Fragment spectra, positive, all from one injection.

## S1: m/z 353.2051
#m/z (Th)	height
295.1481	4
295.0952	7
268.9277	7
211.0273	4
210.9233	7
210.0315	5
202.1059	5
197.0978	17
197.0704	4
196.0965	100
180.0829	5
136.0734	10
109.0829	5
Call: Tentative formulas, best first: C18H29N2O5+, score 0.09. Retention 2.8 min.

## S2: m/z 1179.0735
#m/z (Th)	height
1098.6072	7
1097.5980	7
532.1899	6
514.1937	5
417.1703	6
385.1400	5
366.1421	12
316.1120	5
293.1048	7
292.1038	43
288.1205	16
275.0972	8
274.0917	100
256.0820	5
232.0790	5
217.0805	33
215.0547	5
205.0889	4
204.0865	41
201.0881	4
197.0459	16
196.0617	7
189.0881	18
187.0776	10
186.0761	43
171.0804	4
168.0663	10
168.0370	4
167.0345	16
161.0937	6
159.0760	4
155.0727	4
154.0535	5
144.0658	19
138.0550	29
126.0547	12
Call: Fragments with one fitting formula: 144.0658 C6H10NO3+, 138.0550 C7H8NO2+, 126.0547 C6H8NO2+. Retention 3.9 min.

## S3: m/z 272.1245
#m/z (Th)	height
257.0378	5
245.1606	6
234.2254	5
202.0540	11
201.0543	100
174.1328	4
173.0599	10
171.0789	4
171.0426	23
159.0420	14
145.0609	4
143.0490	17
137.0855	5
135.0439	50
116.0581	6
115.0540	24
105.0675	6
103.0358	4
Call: Tentative formulas, best first: C9H23NO6P+, score 0.15. Fragments with one fitting formula: 115.0540 C9H7+. Retention 5.2 min.

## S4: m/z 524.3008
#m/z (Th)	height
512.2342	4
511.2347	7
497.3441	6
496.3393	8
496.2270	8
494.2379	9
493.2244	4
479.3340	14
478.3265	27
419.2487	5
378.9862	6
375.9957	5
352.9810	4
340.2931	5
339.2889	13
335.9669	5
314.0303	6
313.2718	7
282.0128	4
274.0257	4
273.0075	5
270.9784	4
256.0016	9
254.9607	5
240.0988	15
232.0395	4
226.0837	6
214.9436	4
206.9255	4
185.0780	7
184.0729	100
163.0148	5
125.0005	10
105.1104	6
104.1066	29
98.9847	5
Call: Tentative formulas, best first: C28H46NO6S+, score 0.14. Fragments with one fitting formula: 104.1066 C5H14NO+. Possible markers: 104.1066 (choline). Retention 7.4 min.

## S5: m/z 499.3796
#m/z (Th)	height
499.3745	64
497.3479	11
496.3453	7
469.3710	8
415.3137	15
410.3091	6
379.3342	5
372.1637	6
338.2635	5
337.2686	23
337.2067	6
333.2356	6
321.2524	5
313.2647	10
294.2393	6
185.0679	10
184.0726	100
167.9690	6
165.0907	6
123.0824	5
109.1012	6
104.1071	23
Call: Fragments with one fitting formula: 109.1012 C8H13+, 104.1071 C5H14NO+. Possible markers: 104.1071 (choline). Retention 7.9 min.

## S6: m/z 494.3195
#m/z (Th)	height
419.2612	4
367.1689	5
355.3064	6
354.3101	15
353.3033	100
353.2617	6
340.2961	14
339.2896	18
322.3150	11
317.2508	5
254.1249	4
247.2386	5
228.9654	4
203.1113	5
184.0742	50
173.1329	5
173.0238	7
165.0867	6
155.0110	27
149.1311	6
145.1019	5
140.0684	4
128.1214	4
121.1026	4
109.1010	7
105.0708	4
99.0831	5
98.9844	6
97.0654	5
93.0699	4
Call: Tentative composition C24H49NO7P+. Retention 8.2 min.

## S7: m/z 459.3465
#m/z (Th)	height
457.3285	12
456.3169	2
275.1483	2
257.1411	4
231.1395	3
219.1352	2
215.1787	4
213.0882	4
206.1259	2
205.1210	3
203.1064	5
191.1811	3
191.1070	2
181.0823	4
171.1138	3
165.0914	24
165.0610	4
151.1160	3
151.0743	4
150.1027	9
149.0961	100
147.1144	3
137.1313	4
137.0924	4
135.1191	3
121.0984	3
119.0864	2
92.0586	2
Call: Tentative composition C29H47O4+. Retention 8.2 min.

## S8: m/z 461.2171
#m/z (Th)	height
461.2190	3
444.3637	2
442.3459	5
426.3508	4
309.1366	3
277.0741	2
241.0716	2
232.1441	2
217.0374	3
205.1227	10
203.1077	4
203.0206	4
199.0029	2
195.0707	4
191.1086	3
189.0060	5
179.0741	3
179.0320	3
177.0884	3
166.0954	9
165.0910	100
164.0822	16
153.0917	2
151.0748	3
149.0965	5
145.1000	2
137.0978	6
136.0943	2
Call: Fragments with one fitting formula: 165.0910 C10H13O2+, 149.0965 C10H13O+. Retention 10.1 min.

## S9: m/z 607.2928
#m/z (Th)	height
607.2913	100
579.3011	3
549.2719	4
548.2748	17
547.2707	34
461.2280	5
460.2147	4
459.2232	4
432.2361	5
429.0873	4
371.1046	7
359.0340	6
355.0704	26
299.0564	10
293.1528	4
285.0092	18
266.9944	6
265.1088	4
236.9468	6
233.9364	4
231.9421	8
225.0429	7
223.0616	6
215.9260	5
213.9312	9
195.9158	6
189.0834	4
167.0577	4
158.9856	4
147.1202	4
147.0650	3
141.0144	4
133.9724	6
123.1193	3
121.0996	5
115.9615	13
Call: Losses from the precursor: CO to 579.3011. Fragments with one fitting formula: 147.0650 C6H11O4+. Retention 13.6 min.

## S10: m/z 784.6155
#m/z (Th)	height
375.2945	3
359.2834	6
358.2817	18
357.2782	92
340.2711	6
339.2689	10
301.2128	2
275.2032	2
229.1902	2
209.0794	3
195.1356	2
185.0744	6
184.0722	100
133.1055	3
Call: Tentative composition C45H87NO7P+. Retention 13.9 min.

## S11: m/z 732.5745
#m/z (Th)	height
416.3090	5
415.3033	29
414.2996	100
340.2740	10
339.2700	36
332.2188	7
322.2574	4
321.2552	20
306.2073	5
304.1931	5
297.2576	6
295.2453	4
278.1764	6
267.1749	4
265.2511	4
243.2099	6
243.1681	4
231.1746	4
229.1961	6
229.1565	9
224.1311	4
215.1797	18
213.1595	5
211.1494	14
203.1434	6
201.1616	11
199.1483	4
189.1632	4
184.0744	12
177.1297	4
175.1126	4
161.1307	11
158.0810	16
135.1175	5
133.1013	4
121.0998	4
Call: Likely formula C44H77NO7 ([M+H]+, ion C44H78NO7+). Retention 14.3 min.
Chance of each structure for C44H77NO7 [M+H]+: 0.16 CCCCCCC(O)CCCCCCCCCCC(=O)OC1CCC2(C)C(CCC3C2CC(O)C2(C)C(C(C)CCC(=O)NCC(=O)O)CCC32)C1 (in silico); 0.84 something else

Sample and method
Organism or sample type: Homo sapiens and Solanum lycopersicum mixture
Instrument: maXis
Serum percent: 50
Extract: 70/30 methanol/water, SPE Oasis HLB
Material: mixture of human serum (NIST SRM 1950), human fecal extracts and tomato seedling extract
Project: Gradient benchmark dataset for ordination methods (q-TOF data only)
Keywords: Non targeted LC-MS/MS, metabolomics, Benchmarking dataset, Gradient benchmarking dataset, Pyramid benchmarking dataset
